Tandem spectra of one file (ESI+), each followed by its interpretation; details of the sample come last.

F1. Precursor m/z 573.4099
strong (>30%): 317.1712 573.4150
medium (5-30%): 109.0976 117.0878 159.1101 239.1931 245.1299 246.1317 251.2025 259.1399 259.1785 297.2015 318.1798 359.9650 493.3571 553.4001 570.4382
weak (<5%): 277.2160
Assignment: Ion C33H58NaO6+, likely [M+Na]+ of C33H58O6; structure open. This scan alone may not settle the call. RT 8.5 min.

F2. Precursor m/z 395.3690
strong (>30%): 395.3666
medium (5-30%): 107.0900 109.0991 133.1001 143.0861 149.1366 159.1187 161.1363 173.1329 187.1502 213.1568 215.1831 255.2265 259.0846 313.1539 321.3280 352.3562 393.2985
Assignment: Tentative composition C29H47+. This scan alone may not settle the call. RT 8.3 min.

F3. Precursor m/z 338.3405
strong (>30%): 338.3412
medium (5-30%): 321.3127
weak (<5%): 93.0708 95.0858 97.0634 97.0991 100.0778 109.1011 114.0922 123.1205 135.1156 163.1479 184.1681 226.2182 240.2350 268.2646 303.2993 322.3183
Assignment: Neutral losses: NH3 to 321.3127. Probably FA 22:1 amide, C22H43NO, as [M+H]+. RT 8.3 min.

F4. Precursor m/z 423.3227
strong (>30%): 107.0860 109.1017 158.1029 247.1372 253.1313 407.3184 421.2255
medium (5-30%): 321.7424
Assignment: By mass alone: 109.1017 C8H13+, 107.0860 C8H11+. RT 8.3 min.

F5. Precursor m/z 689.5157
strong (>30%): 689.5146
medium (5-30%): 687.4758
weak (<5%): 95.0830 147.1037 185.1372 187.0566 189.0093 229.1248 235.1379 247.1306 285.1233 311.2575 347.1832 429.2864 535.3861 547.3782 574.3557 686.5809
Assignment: Tentative composition C36H74NaO10+. Another ion of the same compound would help confirm this. RT 8.3 min.

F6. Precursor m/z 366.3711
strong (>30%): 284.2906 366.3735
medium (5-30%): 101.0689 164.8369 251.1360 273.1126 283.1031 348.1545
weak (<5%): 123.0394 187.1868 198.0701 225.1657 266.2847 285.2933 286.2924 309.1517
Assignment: Tentative composition C24H48NO+. This scan alone may not settle the call. RT 8.7 min.

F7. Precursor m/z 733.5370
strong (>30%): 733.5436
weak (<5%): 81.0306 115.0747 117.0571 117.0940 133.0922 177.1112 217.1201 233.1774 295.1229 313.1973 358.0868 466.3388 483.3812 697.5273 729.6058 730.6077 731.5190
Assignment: Tentative composition C38H78NaO11+. Another ion of the same compound would help confirm this. RT 8.3 min.

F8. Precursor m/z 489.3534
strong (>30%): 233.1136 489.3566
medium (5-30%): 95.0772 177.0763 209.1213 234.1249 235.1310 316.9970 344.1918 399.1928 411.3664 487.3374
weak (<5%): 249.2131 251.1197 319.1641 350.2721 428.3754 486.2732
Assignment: Tentative composition C30H49O5+. This scan alone may not settle the call. RT 8.2 min.

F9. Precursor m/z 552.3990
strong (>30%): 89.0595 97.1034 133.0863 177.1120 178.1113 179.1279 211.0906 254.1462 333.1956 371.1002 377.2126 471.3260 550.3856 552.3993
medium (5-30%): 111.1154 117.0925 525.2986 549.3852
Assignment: By mass alone: 133.0863 C6H13O3+, 89.0595 C4H9O2+. Possible markers: 133.0863 (polyethylene glycol unit), 89.0595 (polyethylene glycol unit). RT 8.1 min.

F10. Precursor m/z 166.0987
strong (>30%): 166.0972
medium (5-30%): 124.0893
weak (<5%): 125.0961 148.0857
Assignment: Neutral losses: C2H2O to 124.0893. Tentative composition C8H12N3O+. This scan alone may not settle the call. RT 8.5 min.

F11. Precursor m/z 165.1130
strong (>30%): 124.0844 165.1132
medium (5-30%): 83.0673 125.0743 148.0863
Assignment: Neutral losses: NH3 to 148.0863. Tentative composition C8H13N4+. This scan alone may not settle the call. RT 8.3 min.

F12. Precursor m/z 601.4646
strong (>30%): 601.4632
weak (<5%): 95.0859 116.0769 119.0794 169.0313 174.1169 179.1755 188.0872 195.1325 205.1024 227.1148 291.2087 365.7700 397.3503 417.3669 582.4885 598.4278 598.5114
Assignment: Tentative composition C32H66NaO8+. Another ion of the same compound would help confirm this. RT 8.3 min.

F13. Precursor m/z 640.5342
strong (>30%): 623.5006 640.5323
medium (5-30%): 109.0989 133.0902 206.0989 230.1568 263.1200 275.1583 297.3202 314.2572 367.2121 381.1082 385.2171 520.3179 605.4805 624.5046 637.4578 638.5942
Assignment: Tentative composition C34H74NO9+. This scan alone may not settle the call. RT 8.3 min.

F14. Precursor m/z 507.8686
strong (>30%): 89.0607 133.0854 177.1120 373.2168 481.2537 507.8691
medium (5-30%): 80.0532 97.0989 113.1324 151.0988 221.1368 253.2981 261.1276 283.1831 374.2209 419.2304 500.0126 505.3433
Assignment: By mass alone: 113.1324 C8H17+, 89.0607 C4H9O2+. Possible markers: 89.0607 (polyethylene glycol unit). RT 8.1 min.

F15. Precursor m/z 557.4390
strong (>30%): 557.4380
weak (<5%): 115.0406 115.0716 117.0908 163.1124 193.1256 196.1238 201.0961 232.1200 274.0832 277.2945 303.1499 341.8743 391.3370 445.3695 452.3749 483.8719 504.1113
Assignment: Tentative composition C30H62NaO7+. Another ion of the same compound would help confirm this. RT 8.4 min.

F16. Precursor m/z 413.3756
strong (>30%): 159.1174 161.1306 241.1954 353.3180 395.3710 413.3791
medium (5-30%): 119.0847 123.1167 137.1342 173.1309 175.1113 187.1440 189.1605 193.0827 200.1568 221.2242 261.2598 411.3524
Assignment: Composition C29H49O+; not identified further. This scan alone may not settle the call. RT 8.3 min.

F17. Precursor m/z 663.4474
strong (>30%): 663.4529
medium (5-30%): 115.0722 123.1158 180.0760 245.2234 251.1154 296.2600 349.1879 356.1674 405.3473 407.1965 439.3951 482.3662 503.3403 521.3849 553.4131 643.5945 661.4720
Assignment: No annotation. RT 8.1 min.

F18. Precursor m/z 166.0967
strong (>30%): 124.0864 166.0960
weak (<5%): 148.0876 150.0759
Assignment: Neutral losses: C2H2O to 124.0864. Ion C8H12N3O+, likely [M+H]+ of C8H11N3O; structure open. RT 8.5 min.
Candidates for C8H11N3O [M+H]+, with the chance of each: N-(2,4-diaminophenyl)acetamide, CC(=O)Nc1ccc(N)cc1N: 0.04; CC(=O)Nc1cc(C)cc(N)n1 (in silico): 0.04; CC(=O)Nc1ccc(C)c(N)n1 (in silico): 0.03; CC(=O)Nc1nc(N)ccc1C (in silico): 0.03; not listed: 0.86

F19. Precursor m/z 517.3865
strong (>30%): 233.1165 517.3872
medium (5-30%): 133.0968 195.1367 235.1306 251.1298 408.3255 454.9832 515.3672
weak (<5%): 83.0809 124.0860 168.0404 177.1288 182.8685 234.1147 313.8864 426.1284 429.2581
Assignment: Tentative composition C32H53O5+. This scan alone may not settle the call. RT 8.6 min.

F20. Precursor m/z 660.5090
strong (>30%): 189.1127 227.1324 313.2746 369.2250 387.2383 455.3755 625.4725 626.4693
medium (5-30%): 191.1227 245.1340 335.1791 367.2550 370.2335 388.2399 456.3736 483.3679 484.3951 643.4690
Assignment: Neutral losses: H2O + NH3 to 625.4725. Tentative composition C36H70NO9+. This scan alone may not settle the call. RT 8.2 min.

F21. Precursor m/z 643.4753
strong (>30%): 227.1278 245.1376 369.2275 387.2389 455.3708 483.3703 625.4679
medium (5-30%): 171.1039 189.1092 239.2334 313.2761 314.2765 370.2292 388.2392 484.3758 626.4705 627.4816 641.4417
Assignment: Neutral losses: H2O to 625.4679. Tentative composition C36H67O9+. RT 8.1 min.

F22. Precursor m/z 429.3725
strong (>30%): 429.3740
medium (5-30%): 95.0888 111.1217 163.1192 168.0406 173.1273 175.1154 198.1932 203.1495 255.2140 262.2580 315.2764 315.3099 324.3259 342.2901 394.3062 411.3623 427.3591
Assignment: Neutral losses: H2O to 411.3623. Tentative composition C29H49O2+. Some main peaks are unassigned, so the spectrum may be mixed. RT 8.7 min.

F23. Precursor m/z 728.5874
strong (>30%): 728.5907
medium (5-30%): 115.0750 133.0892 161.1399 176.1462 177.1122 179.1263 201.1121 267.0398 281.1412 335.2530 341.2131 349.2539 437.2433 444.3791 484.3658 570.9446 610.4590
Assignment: Tentative composition C38H82NO11+. This scan alone may not settle the call. RT 8.3 min.

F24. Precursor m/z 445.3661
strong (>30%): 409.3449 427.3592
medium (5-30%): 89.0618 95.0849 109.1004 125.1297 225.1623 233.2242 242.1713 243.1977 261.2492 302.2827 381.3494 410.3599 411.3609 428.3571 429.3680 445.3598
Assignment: Neutral losses: 2 H2O to 409.3449, CH2O2 + H2O to 381.3494. Composition C29H49O3+; not identified further. RT 8.2 min.

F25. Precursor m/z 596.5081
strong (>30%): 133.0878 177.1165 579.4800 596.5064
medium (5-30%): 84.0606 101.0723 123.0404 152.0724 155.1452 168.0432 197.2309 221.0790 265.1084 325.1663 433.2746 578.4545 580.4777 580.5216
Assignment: Neutral losses: NH3 to 579.4800. Tentative composition C32H70NO8+. RT 8.3 min.

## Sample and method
Source: Homo sapiens
Mass spectrometer: maXis
Preparation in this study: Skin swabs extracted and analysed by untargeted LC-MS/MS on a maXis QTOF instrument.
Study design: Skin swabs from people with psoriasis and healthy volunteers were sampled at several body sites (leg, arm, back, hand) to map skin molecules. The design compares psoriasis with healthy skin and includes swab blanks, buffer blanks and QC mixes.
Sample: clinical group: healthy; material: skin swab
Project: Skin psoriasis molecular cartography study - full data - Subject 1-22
